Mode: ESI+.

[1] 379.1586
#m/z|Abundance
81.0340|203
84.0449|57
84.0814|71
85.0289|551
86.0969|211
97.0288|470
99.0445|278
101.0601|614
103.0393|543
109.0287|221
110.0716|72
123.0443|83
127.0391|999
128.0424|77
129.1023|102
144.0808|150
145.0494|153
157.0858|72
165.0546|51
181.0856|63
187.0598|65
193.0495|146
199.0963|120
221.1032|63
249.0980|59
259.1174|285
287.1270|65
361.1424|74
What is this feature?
Precursor loses C6H12O6 to 199.0963. Small ions: 144.0808 C10H10N+, 129.1023 C6H13N2O+, 127.0391 C6H7O3+, 123.0443 C7H7O2+, 109.0287 C6H5O2+, 103.0393 C4H7O3+, 101.0601 C5H9O2+, 99.0445 C5H7O2+, 97.0288 C5H5O2+, 86.0969 C5H12N+, 85.0289 C4H5O2+, 84.0814 C5H10N+, 84.0449 C4H6NO+, 81.0340 C5H5O+. Commonly read as 86.0969 (leucine or isoleucine immonium), though other structures fit. Eluted at 1.7 min.

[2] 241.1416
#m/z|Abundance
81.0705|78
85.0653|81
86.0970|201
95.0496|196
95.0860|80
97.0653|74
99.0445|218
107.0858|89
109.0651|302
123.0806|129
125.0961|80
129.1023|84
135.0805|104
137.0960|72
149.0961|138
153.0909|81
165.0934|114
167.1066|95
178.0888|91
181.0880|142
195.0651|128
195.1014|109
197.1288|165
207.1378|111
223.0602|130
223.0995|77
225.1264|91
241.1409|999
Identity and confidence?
Small ions: 149.0961 C10H13O+, 135.0805 C9H11O+, 125.0961 C8H13O+, 86.0970 C5H12N+, 85.0653 C5H9O+. Commonly read as 86.0970 (leucine or isoleucine immonium), though other structures fit. Eluted at 1.7 min.

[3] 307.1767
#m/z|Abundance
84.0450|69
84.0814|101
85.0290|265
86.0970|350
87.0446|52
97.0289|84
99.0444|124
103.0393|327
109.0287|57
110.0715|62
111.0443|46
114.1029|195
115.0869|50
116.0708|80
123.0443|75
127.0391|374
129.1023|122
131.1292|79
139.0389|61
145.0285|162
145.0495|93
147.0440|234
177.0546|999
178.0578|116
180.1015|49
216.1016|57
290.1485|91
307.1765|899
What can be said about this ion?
Likely Feruloyl agmatine, COc1cc(C=CC(=O)NCCCCNC(=N)N)ccc1O or a close isomer (C15H22N4O3, [M+H]+). Class: Cinnamic acids and derivatives. (p = 0.86). Eluted at 1.7 min.
Fragment ions: m/z 307.1765 precursor; m/z 216.1016 C13H14NO2+ (C2H9N3O lost); m/z 180.1015 C10H14NO2+; m/z 177.0546 C10H9O3+; m/z 147.0440 C9H7O2+; m/z 145.0285 C9H5O2+; m/z 139.0389 C7H7O3+; m/z 131.1292 C5H15N4+; m/z 129.1023 C6H13N2O+; m/z 127.0391 C6H7O3+; m/z 123.0443 C7H7O2+; m/z 116.0708 C5H10NO2+; m/z 115.0869 C5H11N2O+; m/z 114.1029 C5H12N3+; m/z 111.0443 C6H7O2+; m/z 110.0715 C5H8N3+; m/z 109.0287 C6H5O2+; m/z 103.0393 C4H7O3+; m/z 99.0444 C5H7O2+; m/z 97.0289 C5H5O2+; m/z 87.0446 C4H7O2+; m/z 86.0970 C5H12N+; m/z 85.0290 C4H5O2+; m/z 84.0814 C5H10N+; m/z 84.0450 C4H6NO+
Chance of each structure for C15H22N4O3 [M+H]+: Feruloyl agmatine, COc1cc(C=CC(=O)NCCCCNC(=N)N)ccc1O: 0.33; not listed: 0.67

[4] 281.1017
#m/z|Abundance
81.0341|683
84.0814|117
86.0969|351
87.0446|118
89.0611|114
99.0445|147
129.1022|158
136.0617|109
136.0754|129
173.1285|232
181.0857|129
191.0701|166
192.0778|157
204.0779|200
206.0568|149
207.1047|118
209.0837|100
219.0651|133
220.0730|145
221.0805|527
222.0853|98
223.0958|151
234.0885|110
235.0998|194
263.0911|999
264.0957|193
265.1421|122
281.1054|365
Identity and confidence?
Precursor loses H2O to 263.0911, C2H4O2 to 221.0805. Small ions: 99.0445 C5H7O2+, 87.0446 C4H7O2+, 86.0969 C5H12N+, 84.0814 C5H10N+, 81.0341 C5H5O+. Commonly read as 86.0969 (leucine or isoleucine immonium), though other structures fit. Eluted at 1.8 min.

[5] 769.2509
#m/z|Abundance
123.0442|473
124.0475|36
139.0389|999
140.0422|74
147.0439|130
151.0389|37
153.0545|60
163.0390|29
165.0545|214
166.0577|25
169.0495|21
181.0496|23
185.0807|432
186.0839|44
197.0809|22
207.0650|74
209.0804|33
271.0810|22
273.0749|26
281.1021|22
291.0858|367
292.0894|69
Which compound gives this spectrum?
Ion formula probably C35H45O19+. (p = 0.67). Eluted at 1.8 min.
Fragment ions: m/z 291.0858 C15H15O6+; m/z 207.0650 C11H11O4+; m/z 185.0807 C9H13O4+; m/z 165.0545 C9H9O3+; m/z 153.0545 C8H9O3+; m/z 147.0439 C9H7O2+; m/z 139.0389 C7H7O3+; m/z 123.0442 C7H7O2+

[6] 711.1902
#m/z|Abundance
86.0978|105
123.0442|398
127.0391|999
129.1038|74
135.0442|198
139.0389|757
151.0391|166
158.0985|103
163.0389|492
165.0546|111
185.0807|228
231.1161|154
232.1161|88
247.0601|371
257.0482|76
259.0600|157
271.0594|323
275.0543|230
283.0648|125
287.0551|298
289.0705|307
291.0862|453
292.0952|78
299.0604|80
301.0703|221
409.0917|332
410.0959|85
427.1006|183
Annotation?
Small ions: 127.0391 C6H7O3+, 123.0442 C7H7O2+. Eluted at 1.8 min.

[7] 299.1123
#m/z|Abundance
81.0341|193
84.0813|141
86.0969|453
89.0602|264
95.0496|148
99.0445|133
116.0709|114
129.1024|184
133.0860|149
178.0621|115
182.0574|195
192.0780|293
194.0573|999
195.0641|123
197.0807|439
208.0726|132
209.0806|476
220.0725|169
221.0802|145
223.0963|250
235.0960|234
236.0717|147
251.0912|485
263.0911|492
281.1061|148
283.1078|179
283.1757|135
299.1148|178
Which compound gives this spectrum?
Precursor loses 2 H2O to 263.0911, CH2O2 + H2O to 235.0960. Small ions: 133.0860 C6H13O3+, 129.1024 C6H13N2O+, 116.0709 C5H10NO2+, 99.0445 C5H7O2+, 95.0496 C6H7O+, 89.0602 C4H9O2+, 86.0969 C5H12N+, 84.0813 C5H10N+, 81.0341 C5H5O+. Commonly read as 89.0602 (polyethylene glycol unit), 86.0969 (leucine or isoleucine immonium), though other structures fit. Eluted at 1.8 min.

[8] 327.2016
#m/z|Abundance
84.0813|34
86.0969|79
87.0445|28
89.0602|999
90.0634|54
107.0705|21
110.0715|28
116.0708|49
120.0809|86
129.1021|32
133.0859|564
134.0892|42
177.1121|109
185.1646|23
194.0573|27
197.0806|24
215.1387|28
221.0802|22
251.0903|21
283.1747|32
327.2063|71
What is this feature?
[M+H]+ of C14H30O8: heptaethylene glycol, OCCOCCOCCOCCOCCOCCOCCO. Class: Organooxygen compounds. A better scan would help confirm this. (p = 0.92). Eluted at 1.8 min.
Fragment ions: m/z 177.1121 C8H17O4+; m/z 133.0859 C6H13O3+; m/z 89.0602 C4H9O2+
Chance of each structure for C14H30O8 [M+H]+: heptaethylene glycol, OCCOCCOCCOCCOCCOCCOCCO: 0.92; not listed: 0.08

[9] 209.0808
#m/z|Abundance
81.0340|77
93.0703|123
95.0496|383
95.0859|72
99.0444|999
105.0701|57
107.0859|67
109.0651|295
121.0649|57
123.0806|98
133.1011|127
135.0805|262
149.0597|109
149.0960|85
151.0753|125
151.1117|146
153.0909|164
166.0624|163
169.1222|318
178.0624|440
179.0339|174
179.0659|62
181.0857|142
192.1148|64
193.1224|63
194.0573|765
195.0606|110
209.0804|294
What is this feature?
Ion C11H13O4+, likely [M+H]+ of C11H12O4; structure open. (p = 0.82). Eluted at 1.8 min.
Fragment ions: m/z 209.0804 precursor; m/z 194.0573 C10H10O4+•; m/z 181.0857 C10H13O3+ (CO lost); m/z 179.0339 C9H7O4+ (C2H6 lost); m/z 178.0624 C10H10O3+•; m/z 166.0624 C9H10O3+•; m/z 153.0909 C9H13O2+ (C2O2 lost); m/z 151.0753 C9H11O2+ (C2H2O2 lost); m/z 149.0597 C9H9O2+ (C2H4O2 lost); m/z 135.0805 C9H11O+ (C2H2O3 lost); m/z 123.0806 C8H11O+ (C3H2O3 lost); m/z 121.0649 C8H9O+ (C3H4O3 lost); m/z 109.0651 C7H9O+; m/z 107.0859 C8H11+; m/z 105.0701 C8H9+; m/z 99.0444 C5H7O2+; m/z 95.0859 C7H11+; m/z 95.0496 C6H7O+; m/z 93.0703 C7H9+; m/z 81.0340 C5H5O+
Chance of each structure for C11H12O4 [M+H]+: 4,6,7-trimethoxy-1-benzofuran, COc1cc(OC)c2ccoc2c1OC: 0.21; 4,5,7-trimethoxy-2-benzofuran, COc1cc(OC)c2cocc2c1OC: 0.04; 4,5,6-trimethoxy-1-benzofuran, COc1cc2occc2c(OC)c1OC: 0.04; not listed: 0.71

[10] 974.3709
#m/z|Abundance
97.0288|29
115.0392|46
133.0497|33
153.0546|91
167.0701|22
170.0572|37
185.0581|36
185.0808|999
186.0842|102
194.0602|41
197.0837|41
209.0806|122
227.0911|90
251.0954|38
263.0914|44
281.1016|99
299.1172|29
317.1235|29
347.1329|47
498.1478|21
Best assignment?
Ion formula probably C40H64NO26+. (p = 0.67). Eluted at 1.8 min.
Fragment ions: m/z 347.1329 C15H23O9+; m/z 281.1016 C14H17O6+; m/z 263.0914 C14H15O5+; m/z 227.0911 C11H15O5+; m/z 209.0806 C11H13O4+; m/z 194.0602 C13H8NO+; m/z 185.0808 C9H13O4+; m/z 153.0546 C8H9O3+; m/z 115.0392 C5H7O3+

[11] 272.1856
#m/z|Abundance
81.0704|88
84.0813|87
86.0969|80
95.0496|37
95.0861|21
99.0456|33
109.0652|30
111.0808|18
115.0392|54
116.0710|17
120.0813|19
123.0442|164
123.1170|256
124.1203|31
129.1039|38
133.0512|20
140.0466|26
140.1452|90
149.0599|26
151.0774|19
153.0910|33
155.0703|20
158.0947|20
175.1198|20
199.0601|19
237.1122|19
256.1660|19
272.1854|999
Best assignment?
Ion C14H26NO4+, likely [M+H]+ of C14H25NO4; structure open. (p = 0.90). Eluted at 1.8 min.
Fragment ions: m/z 272.1854 precursor; m/z 155.0703 C8H11O3+; m/z 153.0910 C9H13O2+; m/z 149.0599 C9H9O2+; m/z 140.0466 C7H8O3+•; m/z 123.1170 C9H15+; m/z 123.0442 C7H7O2+; m/z 120.0813 C8H10N+; m/z 116.0710 C5H10NO2+; m/z 115.0392 C5H7O3+; m/z 111.0808 C7H11O+; m/z 109.0652 C7H9O+; m/z 95.0861 C7H11+; m/z 95.0496 C6H7O+; m/z 86.0969 C5H12N+; m/z 84.0813 C5H10N+; m/z 81.0704 C6H9+
Chance of each structure for C14H25NO4 [M+H]+: CC1(C)CC(OC(=O)CCCC(=O)O)CC(C)(C)N1: 0.39; COC(=O)CCC(=O)OC1CC(C)(C)NC(C)(C)C1: 0.24; CC(CC(=O)OC1CC(C)(C)NC(C)(C)C1)C(=O)O: 0.05; not listed: 0.32

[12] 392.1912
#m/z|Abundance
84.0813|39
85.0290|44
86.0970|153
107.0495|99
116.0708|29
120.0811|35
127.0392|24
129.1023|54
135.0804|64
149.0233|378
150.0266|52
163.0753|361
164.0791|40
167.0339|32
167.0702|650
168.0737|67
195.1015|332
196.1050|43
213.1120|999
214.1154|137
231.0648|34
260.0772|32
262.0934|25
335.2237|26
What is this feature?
[M+NH4]+ of C17H26O9; a weak lead is Dihydrosyringin, COc1cc(CCCO)cc(OC)c1OC1OC(CO)C(O)C(O)C1O or something close to it. Class: Organooxygen compounds. (p = 0.62). Eluted at 1.8 min.
Fragment ions: m/z 213.1120 C11H17O4+; m/z 195.1015 C11H15O3+; m/z 167.0702 C9H11O3+; m/z 163.0753 C10H11O2+; m/z 149.0233 C8H5O3+; m/z 135.0804 C9H11O+; m/z 107.0495 C7H7O+; m/z 85.0290 C4H5O2+
Chance of each structure for C17H26O9 [M+NH4]+: Dihydrosyringin, COc1cc(CCCO)cc(OC)c1OC1OC(CO)C(O)C(O)C1O: 0.62; not listed: 0.38

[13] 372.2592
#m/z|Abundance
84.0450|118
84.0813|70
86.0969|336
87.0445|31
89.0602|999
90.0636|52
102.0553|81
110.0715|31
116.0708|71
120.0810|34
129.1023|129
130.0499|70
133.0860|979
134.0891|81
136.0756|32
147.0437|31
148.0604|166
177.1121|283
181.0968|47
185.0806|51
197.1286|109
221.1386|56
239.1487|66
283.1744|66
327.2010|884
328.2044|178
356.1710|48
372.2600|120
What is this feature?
Ion formula probably C16H38NO8+. Class: Organooxygen compounds. (p = 0.87). Eluted at 1.8 min.
Fragment ions: m/z 372.2600 precursor; m/z 327.2010 C14H31O8+ (C2H7N lost); m/z 283.1744 C12H27O7+ (C4H11NO lost); m/z 239.1487 C10H23O6+; m/z 185.0806 C9H13O4+; m/z 177.1121 C8H17O4+; m/z 133.0860 C6H13O3+; m/z 89.0602 C4H9O2+

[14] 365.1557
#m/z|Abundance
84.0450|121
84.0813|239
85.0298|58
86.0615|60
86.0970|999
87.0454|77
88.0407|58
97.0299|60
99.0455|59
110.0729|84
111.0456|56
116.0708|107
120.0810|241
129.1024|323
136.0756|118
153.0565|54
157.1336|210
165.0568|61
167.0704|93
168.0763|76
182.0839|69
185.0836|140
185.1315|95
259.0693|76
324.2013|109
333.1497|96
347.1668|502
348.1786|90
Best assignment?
Small ions: 168.0763 C7H10N3O2+, 157.1336 C8H17N2O+, 129.1024 C6H13N2O+, 120.0810 C8H10N+, 116.0708 C5H10NO2+, 86.0970 C5H12N+, 84.0813 C5H10N+, 84.0450 C4H6NO+. Commonly read as 120.0810 (phenylalanine immonium), 86.0970 (leucine or isoleucine immonium), 84.0813 (lysine or pipecolate immonium), though other structures fit. Eluted at 1.8 min.

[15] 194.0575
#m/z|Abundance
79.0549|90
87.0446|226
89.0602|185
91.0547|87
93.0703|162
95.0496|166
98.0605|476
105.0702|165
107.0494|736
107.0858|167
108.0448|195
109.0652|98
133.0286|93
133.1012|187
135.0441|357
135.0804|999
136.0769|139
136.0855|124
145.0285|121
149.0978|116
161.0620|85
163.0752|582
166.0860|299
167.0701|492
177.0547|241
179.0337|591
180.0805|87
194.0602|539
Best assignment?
Small ions: 108.0448 C6H6NO+, 98.0605 C5H8NO+, 95.0496 C6H7O+, 91.0547 C7H7+, 89.0602 C4H9O2+, 87.0446 C4H7O2+, 79.0549 C6H7+. Commonly read as 89.0602 (polyethylene glycol unit), though other structures fit. Eluted at 1.8 min.

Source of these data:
Listed for the study as a whole: Homo sapiens, environmental samples
Mass spectrometer: Orbitrap (Q-Exactive)
Preparation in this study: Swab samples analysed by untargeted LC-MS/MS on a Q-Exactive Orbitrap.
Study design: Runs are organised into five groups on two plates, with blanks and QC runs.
Run details: material: swab
MassIVE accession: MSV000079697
